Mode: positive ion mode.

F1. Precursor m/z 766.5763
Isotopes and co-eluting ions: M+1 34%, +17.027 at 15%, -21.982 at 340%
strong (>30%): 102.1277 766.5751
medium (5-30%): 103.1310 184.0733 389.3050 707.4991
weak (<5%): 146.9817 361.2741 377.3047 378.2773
No confident match or formula. Eluted at 8.0 min. Collision energy 21.

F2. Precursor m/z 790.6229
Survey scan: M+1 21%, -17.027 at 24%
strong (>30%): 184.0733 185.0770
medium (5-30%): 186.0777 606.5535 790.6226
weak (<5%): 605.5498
Probably PC 36:1, C44H86NO8P, as [M+H]+. What was isolated is the M+2 isotope of that ion. Eluted at 8.0 min. Collision energy 21.

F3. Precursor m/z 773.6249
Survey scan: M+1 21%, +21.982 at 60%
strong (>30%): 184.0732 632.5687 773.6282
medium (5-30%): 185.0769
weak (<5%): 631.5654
Probably PC O-36:2, C44H86NO7P, as [M+H]+. What was isolated is the M+1 isotope of that ion. Eluted at 8.0 min. Collision energy 21.

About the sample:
Source: Homo sapiens; human cytomegalovirus
Instrument: Thermo Orbitrap Exploris 240
Treatment: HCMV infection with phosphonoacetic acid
Material: cultured primary fibroblast cells
Method: positive mode, reversed phase C18
Time: 72 hours post infection
Dose: 100 ug/mL
Strain: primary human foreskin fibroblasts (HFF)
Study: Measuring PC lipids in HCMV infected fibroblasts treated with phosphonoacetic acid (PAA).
